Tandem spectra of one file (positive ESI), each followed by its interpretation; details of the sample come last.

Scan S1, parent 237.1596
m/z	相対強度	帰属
55.0547	2.2	C4H7+
55.9349	1.0
72.0811	5.1	C4H10N+
84.0808	3.6	C5H10N+
86.0965	4.7	C5H12N+
87.0441	3.4	C4H7O2+
95.0492	2.3	C6H7O+
101.0597	3.0	C5H9O2+
107.0852	1.1	C8H11+
120.0807	6.0	C8H10N+
129.1023	4.2	C6H13N2O+
137.1074	7.3	C8H13N2+
151.1229	11.9	C9H15N2+ (C4H6O2 lost)
164.1070	2.3	C10H14NO+ (C3H7NO lost)
172.9530	1.2
190.1230	0.9	C12H16NO+ (CH5NO lost)
192.0654	18.3
192.1002	4.5
213.9223	4.2
219.1013	1.0
231.9340	1.0
237.1599	100.0	C13H21N2O2+ (precursor)
Assignment: Ion formula probably C13H21N2O2+. This spectrum alone may not be enough to confirm it. Estimated probability 0.73. Elutes at 1.2 min.

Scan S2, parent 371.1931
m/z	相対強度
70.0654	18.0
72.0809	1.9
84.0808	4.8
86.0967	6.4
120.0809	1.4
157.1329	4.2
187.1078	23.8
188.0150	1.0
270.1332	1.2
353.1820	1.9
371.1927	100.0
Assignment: Fragments with one fitting formula: 120.0809 C8H10N+, 86.0967 C5H12N+, 84.0808 C5H10N+, 72.0809 C4H10N+, 70.0654 C4H8N+. Often a marker: 86.0967 (leucine or isoleucine immonium), 84.0808 (lysine or pipecolate immonium), 70.0654 (proline immonium); isomers are possible. Elutes at 1.2 min.

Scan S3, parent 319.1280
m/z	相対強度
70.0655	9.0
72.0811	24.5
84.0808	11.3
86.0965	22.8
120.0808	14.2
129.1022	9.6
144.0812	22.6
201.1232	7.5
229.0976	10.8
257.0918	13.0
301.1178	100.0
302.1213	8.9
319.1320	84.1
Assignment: Neutral losses: H2O to 301.1178. Formula candidates: C16H19N2O5+ (95% of fragment height). If right, neutral C16H18N2O5, [M+H]+. If C16H19N2O5+: fragment formulas: 301.1178 C16H17N2O4+, 257.0918 C14H13N2O3+, 229.0976 C13H13N2O2+, 144.0812 C10H10N+, 129.1022 C6H13N2O+, 120.0808 C8H10N+, 86.0965 C5H12N+, 84.0808 C5H10N+, 72.0811 C4H10N+, 70.0655 C4H8N+. Elutes at 1.2 min.

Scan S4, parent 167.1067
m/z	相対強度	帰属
79.0544	8.9	C6H7+ (C4H8O2 lost)
81.0700	12.1	C6H9+ (C4H6O2 lost)
84.9598	100.0
85.0649	18.9	C5H9O+ (C5H6O lost)
91.0542	6.0	C7H7+ (C3H8O2 lost)
93.0699	7.8	C7H9+ (C3H6O2 lost)
95.0855	6.6	C7H11+ (C3H4O2 lost)
97.1012	4.8	C7H13+ (C3H2O2 lost)
102.9703	25.4
107.0855	24.1	C8H11+ (C2H4O2 lost)
109.0648	33.7	C7H9O+ (C3H6O lost)
120.0808	6.0
120.9808	13.9
121.1011	13.2	C9H13+ (CH2O2 lost)
123.0804	10.1	C8H11O+ (C2H4O lost)
125.0961	11.9	C8H13O+ (C2H2O lost)
131.0855	10.3	C10H11+ (2 H2O lost)
143.9968	5.8
149.0963	10.9	C10H13O+ (H2O lost)
167.1066	16.2	C10H15O2+ (precursor)
Assignment: Ion C10H15O2+, likely [M+H]+ of C10H14O2; structure open. Estimated probability 0.84. Elutes at 1.2 min.

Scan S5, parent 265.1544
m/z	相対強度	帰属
72.0811	7.7	C4H10N+
84.0809	4.1	C5H10N+
86.0964	4.7	C5H12N+
120.0808	100.0	C8H10N+
121.0840	4.5
122.0713	46.4
130.0860	4.2	C6H12NO2+
144.0478	11.4
219.1496	4.0	C13H19N2O+ (CH2O2 lost)
265.1545	32.9	C14H21N2O3+ (precursor)
Assignment: Likely Phenylalanylvaline, CC(C)C(NC(=O)C(N)Cc1ccccc1)C(=O)O or a close isomer (C14H20N2O3, [M+H]+). Likely class: Carboxylic acids and derivatives. Estimated probability 0.88. Elutes at 1.2 min.
Possible structures for C14H20N2O3 [M+H]+ (probability): Phenylalanylvaline, CC(C)C(NC(=O)C(N)Cc1ccccc1)C(=O)O: 0.88; other: 0.12

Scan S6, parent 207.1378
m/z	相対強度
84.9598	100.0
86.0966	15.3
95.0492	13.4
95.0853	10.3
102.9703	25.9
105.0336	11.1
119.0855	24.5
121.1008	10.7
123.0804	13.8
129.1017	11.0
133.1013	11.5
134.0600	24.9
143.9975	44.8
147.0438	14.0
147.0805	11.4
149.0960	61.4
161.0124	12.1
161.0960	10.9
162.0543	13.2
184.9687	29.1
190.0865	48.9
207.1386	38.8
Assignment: Neutral losses: C2H6O to 161.0960. Fragments with one fitting formula: 133.1013 C10H13+, 121.1008 C9H13+, 119.0855 C9H11+, 95.0853 C7H11+, 95.0492 C6H7O+, 86.0966 C5H12N+. Often a marker: 86.0966 (leucine or isoleucine immonium); isomers are possible. Elutes at 1.2 min.

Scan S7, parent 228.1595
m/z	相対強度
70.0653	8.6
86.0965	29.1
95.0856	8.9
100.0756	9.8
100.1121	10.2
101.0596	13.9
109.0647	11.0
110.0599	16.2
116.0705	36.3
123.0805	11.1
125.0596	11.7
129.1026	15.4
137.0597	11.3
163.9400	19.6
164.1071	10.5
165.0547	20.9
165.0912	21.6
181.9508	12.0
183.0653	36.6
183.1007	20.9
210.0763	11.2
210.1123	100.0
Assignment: Ion formula probably C12H22NO3+. Much of the strong signal is not assigned to this ion. Elutes at 1.2 min.

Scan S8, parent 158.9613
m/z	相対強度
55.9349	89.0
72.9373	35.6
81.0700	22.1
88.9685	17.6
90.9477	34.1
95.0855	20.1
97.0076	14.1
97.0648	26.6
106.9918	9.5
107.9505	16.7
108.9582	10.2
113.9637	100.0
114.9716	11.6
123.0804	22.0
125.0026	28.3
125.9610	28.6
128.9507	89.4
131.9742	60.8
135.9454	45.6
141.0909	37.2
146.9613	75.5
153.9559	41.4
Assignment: Reads as inorganic or metal-containing ion. Estimated probability 0.80. Elutes at 1.2 min.

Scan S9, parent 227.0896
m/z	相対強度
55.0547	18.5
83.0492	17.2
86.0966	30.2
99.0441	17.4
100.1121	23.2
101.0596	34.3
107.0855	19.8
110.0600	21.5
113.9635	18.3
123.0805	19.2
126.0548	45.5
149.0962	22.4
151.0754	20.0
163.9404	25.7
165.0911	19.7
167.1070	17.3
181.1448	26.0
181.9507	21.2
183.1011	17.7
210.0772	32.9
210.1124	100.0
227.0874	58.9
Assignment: Neutral losses: CO2 to 183.1011. Fragments with one fitting formula: 149.0962 C10H13O+, 123.0805 C8H11O+, 107.0855 C8H11+, 99.0441 C5H7O2+, 83.0492 C5H7O+, 55.0547 C4H7+. Elutes at 1.2 min.

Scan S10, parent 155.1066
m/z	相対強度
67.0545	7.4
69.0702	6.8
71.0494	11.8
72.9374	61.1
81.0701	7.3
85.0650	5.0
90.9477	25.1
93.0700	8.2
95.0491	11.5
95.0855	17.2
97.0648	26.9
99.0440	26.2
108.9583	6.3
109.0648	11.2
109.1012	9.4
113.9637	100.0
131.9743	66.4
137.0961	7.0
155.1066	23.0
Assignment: Ion C9H15O2+, likely [M+H]+ of C9H14O2; structure open. Much of the strong signal is not assigned to this ion. Elutes at 1.3 min.

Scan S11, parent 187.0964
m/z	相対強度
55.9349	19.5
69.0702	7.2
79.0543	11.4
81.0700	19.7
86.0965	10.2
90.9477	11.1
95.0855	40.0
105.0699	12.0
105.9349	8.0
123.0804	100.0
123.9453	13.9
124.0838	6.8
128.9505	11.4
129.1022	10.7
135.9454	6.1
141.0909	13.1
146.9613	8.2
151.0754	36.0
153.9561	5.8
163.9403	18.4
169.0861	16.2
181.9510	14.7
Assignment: Neutral losses: H2O to 169.0861, 2 H2O to 151.0754, CH2O2 to 141.0909, CH2O2 + H2O to 123.0804. Fragments with one fitting formula: 95.0855 C7H11+, 81.0700 C6H9+, 79.0543 C6H7+, 69.0702 C5H9+. Elutes at 1.3 min.

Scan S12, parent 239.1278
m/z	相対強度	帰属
59.0497	42.2	C3H7O+
72.0811	6.9
81.0700	5.0	C6H9+
89.0597	18.2	C4H9O2+
95.0493	7.4	C6H7O+
101.0597	5.6	C5H9O2+
105.0335	100.0	C7H5O+
107.0490	7.9	C7H7O+
123.0804	13.9	C8H11O+
138.0914	13.2
149.0598	4.5	C9H9O2+ (C4H10O2 lost)
150.0915	4.7
152.0705	21.2
163.0754	87.4	C10H11O2+ (C3H8O2 lost)
164.0784	4.7
179.0703	5.3	C10H11O3+ (C3H8O lost)
192.0649	26.1
192.1022	22.3
197.0479	5.8
215.0590	6.6
222.0753	5.2
239.1260	21.3	C13H19O4+ (precursor)
Assignment: Ion C13H19O4+, likely [M+H]+ of C13H18O4; structure open. This scan alone may not settle the call. Estimated probability 0.91. Elutes at 1.3 min.
Possible structures for C13H18O4 [M+H]+ (probability): 2-[2-(2-methoxyethoxy)ethoxy]-1-phenylethanone, COCCOCCOCC(=O)c1ccccc1: 0.12; 1-(2-hydroxypropoxy)propan-2-yl benzoate, CC(O)COCC(C)OC(=O)c1ccccc1: 0.08; other: 0.80

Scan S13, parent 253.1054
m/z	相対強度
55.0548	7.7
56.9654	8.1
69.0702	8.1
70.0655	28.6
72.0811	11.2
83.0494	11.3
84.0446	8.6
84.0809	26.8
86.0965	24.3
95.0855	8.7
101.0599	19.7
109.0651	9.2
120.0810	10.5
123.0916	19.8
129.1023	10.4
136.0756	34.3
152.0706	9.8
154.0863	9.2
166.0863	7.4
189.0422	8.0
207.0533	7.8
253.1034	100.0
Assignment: Fragments with one fitting formula: 123.0916 C7H11N2+, 120.0810 C8H10N+, 109.0651 C7H9O+, 101.0599 C5H9O2+, 95.0855 C7H11+, 86.0965 C5H12N+, 84.0809 C5H10N+, 84.0446 C4H6NO+, 83.0494 C5H7O+, 72.0811 C4H10N+, 70.0655 C4H8N+, 69.0702 C5H9+, 55.0548 C4H7+. Often a marker: 120.0810 (phenylalanine immonium), 86.0965 (leucine or isoleucine immonium), 84.0809 (lysine or pipecolate immonium); isomers are possible. Formula candidates: C7H18N4O4P+ (96% of fragment height). Elutes at 1.3 min.

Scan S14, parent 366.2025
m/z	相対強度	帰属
72.0810	49.4	C4H10N+
84.0809	6.2	C5H10N+
86.0965	22.4	C5H12N+
120.0807	100.0	C8H10N+
121.0841	7.2
129.1024	6.0	C6H13N2O+
136.0757	41.6	C8H10NO+
219.1493	34.1	C13H19N2O+
247.1438	8.9	C14H19N2O2+
249.1232	8.4	C13H17N2O3+
249.1601	17.5	C14H21N2O2+
277.1544	6.1	C15H21N2O3+ (C3H7NO2 lost)
Assignment: Ion C18H28N3O5+, likely [M+H]+ of C18H27N3O5; structure open. Likely class: Polypeptides. Estimated probability 0.99. Elutes at 1.3 min.
Possible structures for C18H27N3O5 [M+H]+ (probability): Val-Phe-Thr, CC(C)C(N)C(=O)NC(Cc1ccccc1)C(=O)NC(C(=O)O)C(C)O: 0.30; Phe-Val-Thr, CC(C)C(NC(=O)C(N)Cc1ccccc1)C(=O)NC(C(=O)O)C(C)O: 0.03; other: 0.67

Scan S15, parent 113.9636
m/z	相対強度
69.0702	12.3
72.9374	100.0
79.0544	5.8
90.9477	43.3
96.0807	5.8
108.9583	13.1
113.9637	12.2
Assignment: Probably not a sample metabolite as such: iron adduct ion, FeC2H4NO+. Estimated probability 0.97. Elutes at 1.3 min.

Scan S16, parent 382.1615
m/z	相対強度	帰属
60.0448	11.6	C2H6NO+
72.0811	11.9	C4H10N+
74.0604	40.7	C3H8NO+
84.0443	8.3	C4H6NO+
84.0807	12.3	C5H10N+
86.0964	28.4	C5H12N+
101.0711	9.8	C4H9N2O+
102.0549	8.4	C4H8NO2+
110.0711	56.7	C5H8N3+
120.0810	73.0	C8H10N+
126.0550	34.0	C6H8NO2+
129.0658	10.4	C5H9N2O2+
136.0761	8.9	C8H10NO+
154.0500	32.0	C7H8NO3+
166.0865	62.8	C9H12NO2+
171.0764	61.0	C7H11N2O3+
178.1342	11.6	C10H16N3+
189.0872	100.0	C7H13N2O4+
217.0817	86.6	C8H13N2O5+
223.1556	48.9	C13H21NO2+•
237.1234	12.5	C12H17N2O3+
251.1500	12.8
Assignment: [M+H]+ of C17H23N3O7; a weak lead is Thr-Asp-Phe, CC(O)C(N)C(=O)NC(CC(=O)O)C(=O)NC(Cc1ccccc1)C(=O)O or something close to it. Likely class: Polypeptides. Estimated probability 0.66. Elutes at 1.3 min.
Possible structures for C17H23N3O7 [M+H]+ (probability): Thr-Asp-Phe, CC(O)C(N)C(=O)NC(CC(=O)O)C(=O)NC(Cc1ccccc1)C(=O)O: 0.66; other: 0.34

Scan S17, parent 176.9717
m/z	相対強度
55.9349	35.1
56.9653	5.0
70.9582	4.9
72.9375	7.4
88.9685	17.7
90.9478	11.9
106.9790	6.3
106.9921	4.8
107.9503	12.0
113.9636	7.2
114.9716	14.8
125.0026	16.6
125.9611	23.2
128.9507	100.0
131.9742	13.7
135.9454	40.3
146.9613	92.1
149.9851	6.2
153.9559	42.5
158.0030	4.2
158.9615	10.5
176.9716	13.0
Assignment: Reads as inorganic or metal-containing ion. Estimated probability 0.80. Elutes at 1.3 min.

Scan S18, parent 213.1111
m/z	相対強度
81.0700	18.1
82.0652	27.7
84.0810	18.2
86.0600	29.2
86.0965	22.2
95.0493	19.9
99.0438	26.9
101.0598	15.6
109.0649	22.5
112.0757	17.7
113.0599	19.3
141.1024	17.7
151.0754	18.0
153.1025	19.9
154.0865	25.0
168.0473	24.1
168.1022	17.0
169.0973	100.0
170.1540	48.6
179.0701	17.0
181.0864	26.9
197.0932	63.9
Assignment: Neutral losses: C5H8O4 to 81.0700. Fragments with one fitting formula: 154.0865 C8H12NO2+, 153.1025 C8H13N2O+, 141.1024 C7H13N2O+, 113.0599 C6H9O2+, 109.0649 C7H9O+, 101.0598 C5H9O2+, 95.0493 C6H7O+, 84.0810 C5H10N+, 82.0652 C5H8N+, 81.0700 C6H9+. Often a marker: 84.0810 (lysine or pipecolate immonium); isomers are possible. Elutes at 1.3 min.

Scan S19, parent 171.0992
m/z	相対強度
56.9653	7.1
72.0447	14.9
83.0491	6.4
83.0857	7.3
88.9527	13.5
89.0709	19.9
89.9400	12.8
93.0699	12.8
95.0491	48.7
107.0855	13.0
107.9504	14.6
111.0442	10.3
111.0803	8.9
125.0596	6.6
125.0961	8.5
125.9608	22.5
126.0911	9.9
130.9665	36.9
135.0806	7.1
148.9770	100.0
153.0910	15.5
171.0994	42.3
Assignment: Ion formula probably C7H16NaO3+. Another ion of the same compound would help confirm this. Much of the strong signal is not assigned to this ion. Elutes at 1.3 min.

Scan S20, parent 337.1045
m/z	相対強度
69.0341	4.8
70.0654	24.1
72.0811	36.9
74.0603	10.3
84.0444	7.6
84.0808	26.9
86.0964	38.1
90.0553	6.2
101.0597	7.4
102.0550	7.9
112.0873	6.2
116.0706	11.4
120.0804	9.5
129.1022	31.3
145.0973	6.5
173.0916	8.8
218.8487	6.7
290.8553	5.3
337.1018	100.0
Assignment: Fragments with one fitting formula: 173.0916 C7H13N2O3+, 145.0973 C6H13N2O2+, 120.0804 C8H10N+, 116.0706 C5H10NO2+, 102.0550 C4H8NO2+, 90.0553 C3H8NO2+, 86.0964 C5H12N+, 84.0808 C5H10N+, 84.0444 C4H6NO+, 74.0603 C3H8NO+, 72.0811 C4H10N+, 70.0654 C4H8N+, 69.0341 C4H5O+. Often a marker: 120.0804 (phenylalanine immonium), 86.0964 (leucine or isoleucine immonium), 84.0808 (lysine or pipecolate immonium); isomers are possible. Formula candidates: C16H13N6O3+ (92% of fragment height). Elutes at 1.3 min.

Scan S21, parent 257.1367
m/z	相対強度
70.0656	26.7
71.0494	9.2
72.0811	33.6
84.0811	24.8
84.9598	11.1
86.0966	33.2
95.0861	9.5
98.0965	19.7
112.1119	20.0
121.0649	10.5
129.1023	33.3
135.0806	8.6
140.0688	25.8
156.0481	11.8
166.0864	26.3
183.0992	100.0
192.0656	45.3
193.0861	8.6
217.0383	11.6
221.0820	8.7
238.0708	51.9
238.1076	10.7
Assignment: Fragments with one fitting formula: 135.0806 C9H11O+, 121.0649 C8H9O+, 112.1119 C7H14N+, 98.0965 C6H12N+, 95.0861 C7H11+, 86.0966 C5H12N+, 84.0811 C5H10N+, 72.0811 C4H10N+, 71.0494 C4H7O+, 70.0656 C4H8N+. Often a marker: 86.0966 (leucine or isoleucine immonium), 84.0811 (lysine or pipecolate immonium), 70.0656 (proline immonium); isomers are possible. Elutes at 1.3 min.

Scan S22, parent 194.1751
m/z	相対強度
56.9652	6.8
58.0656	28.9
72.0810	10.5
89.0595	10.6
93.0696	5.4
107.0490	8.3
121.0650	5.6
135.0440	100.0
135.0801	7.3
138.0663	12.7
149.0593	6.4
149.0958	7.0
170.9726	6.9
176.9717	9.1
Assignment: Unassigned. Elutes at 1.3 min.

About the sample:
Sample origin: Homo sapiens
Acquired on: Q Exactive
Method: C18 RP-UHPLC Q Exactive positive
Dose: 10 mg feces
Material: feces
Title: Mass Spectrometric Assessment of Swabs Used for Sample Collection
Tags: Swab, metabolomics, GNPS, feces
MassIVE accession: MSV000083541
